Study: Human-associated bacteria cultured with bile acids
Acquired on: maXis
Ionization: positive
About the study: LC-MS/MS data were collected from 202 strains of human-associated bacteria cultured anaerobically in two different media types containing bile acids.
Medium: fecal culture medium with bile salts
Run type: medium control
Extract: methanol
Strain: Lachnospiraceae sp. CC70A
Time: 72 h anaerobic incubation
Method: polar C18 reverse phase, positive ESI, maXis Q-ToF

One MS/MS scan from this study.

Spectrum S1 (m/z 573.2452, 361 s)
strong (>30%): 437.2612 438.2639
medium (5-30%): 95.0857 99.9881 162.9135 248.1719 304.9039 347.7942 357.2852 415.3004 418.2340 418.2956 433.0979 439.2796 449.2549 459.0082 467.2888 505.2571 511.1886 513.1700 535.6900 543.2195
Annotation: Low-mass fragments fit 95.0857 C7H11+. Formula: undetermined. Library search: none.
